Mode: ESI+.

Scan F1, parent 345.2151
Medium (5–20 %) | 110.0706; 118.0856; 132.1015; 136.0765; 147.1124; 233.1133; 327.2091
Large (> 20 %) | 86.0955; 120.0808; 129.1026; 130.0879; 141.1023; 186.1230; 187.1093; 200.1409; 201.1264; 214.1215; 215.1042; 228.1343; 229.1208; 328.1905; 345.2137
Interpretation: Best ion formula, uncertain: C15H29N4O5+. A better scan would help confirm this. Eluted at 135 s.
Candidates for C15H28N4O5 [M+H]+, with the chance of each: Asn-Ile-Val, CCC(C)C(NC(=O)C(N)CC(N)=O)C(=O)NC(C(=O)O)C(C)C: 10%; Ile-Asn-Val, CCC(C)C(N)C(=O)NC(CC(N)=O)C(=O)NC(C(=O)O)C(C)C: 6%; Leu-Asn-Val, CC(C)CC(N)C(=O)NC(CC(N)=O)C(=O)NC(C(=O)O)C(C)C: 5%; not listed: 79%
Peak formulas, by exact mass: 110.0706 = C5H8N3+; 118.0856 = C5H12NO2+; 120.0808 = C8H10N+; 129.1026 = C6H13N2O+; 132.1015 = C6H14NO2+; 136.0765 = C8H10NO+; 141.1023 = C7H13N2O+; 147.1124 = C6H15N2O2+; 186.1230 = C8H16N3O2+; 215.1042 = C9H15N2O4+; 228.1343 = C10H18N3O3+; 229.1208 = C13H15N3O+•; 233.1133 = C9H17N2O5+; 345.2137 = precursor

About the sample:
Species: Mus musculus
Acquired on: maXis
Time: 11 months
Health: obese no IgA
Genotype: Iga knockout
Material: feces
Method: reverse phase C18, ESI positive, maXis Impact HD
Antibiotics: none
Strain: C57Bl/6
Extract: ethanol-water (9:1)
Treatment: high-fat diet
Project: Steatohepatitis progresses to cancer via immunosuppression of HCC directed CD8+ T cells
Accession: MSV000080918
